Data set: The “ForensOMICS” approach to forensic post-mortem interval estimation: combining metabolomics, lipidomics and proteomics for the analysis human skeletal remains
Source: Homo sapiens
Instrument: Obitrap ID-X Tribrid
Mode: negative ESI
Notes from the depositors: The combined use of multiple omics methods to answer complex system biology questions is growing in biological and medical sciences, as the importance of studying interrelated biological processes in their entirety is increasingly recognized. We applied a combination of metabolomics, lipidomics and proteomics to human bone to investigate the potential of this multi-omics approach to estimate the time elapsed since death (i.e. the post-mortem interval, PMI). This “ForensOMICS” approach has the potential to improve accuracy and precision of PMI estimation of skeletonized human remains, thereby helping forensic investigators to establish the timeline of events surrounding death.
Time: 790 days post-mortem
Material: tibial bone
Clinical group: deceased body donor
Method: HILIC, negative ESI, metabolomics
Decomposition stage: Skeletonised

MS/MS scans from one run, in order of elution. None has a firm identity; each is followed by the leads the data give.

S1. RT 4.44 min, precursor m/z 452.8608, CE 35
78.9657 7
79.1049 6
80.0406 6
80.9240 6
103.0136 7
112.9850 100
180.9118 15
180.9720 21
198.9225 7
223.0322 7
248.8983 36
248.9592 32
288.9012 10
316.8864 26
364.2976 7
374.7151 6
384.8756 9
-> Reads as inorganic or metal-containing ion. Confidence 0.80. The spectrum may be mixed.

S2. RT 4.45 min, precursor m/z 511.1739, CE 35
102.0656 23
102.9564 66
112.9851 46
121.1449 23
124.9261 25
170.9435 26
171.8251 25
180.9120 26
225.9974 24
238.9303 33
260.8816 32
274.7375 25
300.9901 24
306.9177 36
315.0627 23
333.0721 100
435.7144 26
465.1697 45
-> Losses from the precursor: CH2O2 to 465.1697. The spectrum may be mixed.

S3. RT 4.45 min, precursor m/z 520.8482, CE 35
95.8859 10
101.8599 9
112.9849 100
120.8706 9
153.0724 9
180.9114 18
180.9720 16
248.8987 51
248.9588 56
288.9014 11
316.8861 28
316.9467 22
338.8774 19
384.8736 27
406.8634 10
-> Reads as inorganic or metal-containing ion. Confidence 0.80. The spectrum may be mixed.

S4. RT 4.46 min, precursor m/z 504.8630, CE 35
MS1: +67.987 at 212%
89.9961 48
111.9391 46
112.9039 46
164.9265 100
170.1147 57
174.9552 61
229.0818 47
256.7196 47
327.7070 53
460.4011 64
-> Reads as inorganic or metal-containing ion. Confidence 0.65.

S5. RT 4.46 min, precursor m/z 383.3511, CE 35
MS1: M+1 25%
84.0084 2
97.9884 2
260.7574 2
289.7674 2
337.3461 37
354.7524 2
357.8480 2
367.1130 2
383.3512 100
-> Ion formula probably C24H47O3-. Confidence 0.65.
Fragment ions: m/z 383.3512 C24H47O3- precursor | m/z 337.3461 C23H45O-

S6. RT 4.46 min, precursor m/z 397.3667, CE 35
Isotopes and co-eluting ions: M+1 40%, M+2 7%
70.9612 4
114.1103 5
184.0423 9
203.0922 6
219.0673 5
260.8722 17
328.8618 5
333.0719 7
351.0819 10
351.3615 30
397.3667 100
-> Ion formula probably C25H49O3-.

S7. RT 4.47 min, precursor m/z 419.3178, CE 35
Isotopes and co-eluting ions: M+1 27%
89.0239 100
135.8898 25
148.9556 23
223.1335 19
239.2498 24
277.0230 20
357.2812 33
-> Tentative formulas, best first: C26H43O4- (51% of fragment height). Top candidate: [M-H]- of C26H44O4. Assuming C26H43O4-: main product ions: 357.2812 C24H37O2-, 223.1335 C13H19O3-, 89.0239 C3H5O3-.

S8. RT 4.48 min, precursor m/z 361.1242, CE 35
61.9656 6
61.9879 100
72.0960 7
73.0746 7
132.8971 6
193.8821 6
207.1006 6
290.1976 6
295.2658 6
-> Tentative formulas, best first: C14H21N2O9- (41% of fragment height).

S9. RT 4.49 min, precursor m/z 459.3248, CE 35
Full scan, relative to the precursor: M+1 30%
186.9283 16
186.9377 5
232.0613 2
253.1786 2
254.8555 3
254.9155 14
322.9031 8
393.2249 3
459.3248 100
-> Ion formula probably C32H43O2-. This ion alone may not settle the call.

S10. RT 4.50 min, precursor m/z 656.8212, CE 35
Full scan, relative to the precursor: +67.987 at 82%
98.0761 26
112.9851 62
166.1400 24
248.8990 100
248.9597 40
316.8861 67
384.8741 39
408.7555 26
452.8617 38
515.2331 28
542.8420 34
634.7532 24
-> Reads as inorganic or metal-containing ion. Confidence 0.80.

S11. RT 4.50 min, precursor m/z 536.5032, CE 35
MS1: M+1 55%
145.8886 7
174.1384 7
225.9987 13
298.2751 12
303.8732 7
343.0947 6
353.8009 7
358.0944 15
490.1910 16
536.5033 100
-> Likely formula C34H67NO3 ([M-H]-, ion C34H66NO3-).

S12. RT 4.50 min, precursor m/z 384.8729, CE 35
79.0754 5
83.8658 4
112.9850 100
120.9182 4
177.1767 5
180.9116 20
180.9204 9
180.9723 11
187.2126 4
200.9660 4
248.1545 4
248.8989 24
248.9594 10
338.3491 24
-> Reads as inorganic or metal-containing ion. Confidence 0.80. The spectrum may be mixed.

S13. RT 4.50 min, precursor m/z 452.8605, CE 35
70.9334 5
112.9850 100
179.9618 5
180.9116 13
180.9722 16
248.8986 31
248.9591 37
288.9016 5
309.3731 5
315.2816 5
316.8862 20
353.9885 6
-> Reads as inorganic or metal-containing ion. Confidence 0.80. The spectrum may be mixed.

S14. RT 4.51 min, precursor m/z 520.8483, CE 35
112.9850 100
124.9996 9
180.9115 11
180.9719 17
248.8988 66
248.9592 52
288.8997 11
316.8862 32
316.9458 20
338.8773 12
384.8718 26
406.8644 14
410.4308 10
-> Reads as inorganic or metal-containing ion. Confidence 0.80. The spectrum may be mixed.

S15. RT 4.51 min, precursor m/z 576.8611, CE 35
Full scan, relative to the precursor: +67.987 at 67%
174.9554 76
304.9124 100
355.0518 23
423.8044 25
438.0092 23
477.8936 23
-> Reads as inorganic or metal-containing ion. Confidence 0.65.

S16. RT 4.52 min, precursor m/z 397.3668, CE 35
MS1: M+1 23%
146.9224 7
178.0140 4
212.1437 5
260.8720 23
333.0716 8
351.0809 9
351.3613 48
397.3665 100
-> Ion formula probably C25H49O3-.

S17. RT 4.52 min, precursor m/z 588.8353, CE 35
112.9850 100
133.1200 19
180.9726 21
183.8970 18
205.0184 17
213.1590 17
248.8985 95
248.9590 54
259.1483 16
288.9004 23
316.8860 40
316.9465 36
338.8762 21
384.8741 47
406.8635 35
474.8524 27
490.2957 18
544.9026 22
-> Reads as inorganic or metal-containing ion. Confidence 0.80. The spectrum may be mixed.

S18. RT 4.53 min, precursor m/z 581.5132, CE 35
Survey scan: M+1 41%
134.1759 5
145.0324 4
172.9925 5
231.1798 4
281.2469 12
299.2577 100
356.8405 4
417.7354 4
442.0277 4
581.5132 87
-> Likely formula C36H70O5 ([M-H]-, ion C36H69O5-). Confidence 0.88.
Possible structures for C36H70O5 [M-H]- (probability): 12-(12-hydroxyoctadecanoyloxy)octadecanoic acid, CCCCCCC(O)CCCCCCCCCCC(=O)OC(CCCCCC)CCCCCCCCCCC(=O)O (30%) | 12-(7-hydroxyoctadecanoyloxy)octadecanoic acid, CCCCCCCCCCCC(O)CCCCCC(=O)OC(CCCCCC)CCCCCCCCCCC(=O)O (23%) | 4-(12-hydroxyoctadecanoyloxy)octadecanoic acid, CCCCCCCCCCCCCCC(CCC(=O)O)OC(=O)CCCCCCCCCCC(O)CCCCCC (9%) | 2-(12-hydroxyoctadecanoyloxy)octadecanoic acid, CCCCCCCCCCCCCCCCC(OC(=O)CCCCCCCCCCC(O)CCCCCC)C(=O)O (8%) | 2-(18-hydroxyoctadecanoyloxy)octadecanoic acid, CCCCCCCCCCCCCCCCC(OC(=O)CCCCCCCCCCCCCCCCCO)C(=O)O (4%) | not listed (26%)
Fragment ions: m/z 581.5132 C36H69O5- precursor | m/z 299.2577 C18H35O3- | m/z 281.2469 C18H33O2-

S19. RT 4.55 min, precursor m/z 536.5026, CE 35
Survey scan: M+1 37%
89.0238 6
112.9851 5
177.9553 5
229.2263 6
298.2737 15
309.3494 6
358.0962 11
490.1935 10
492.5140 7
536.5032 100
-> Ion formula probably C34H66NO3-.
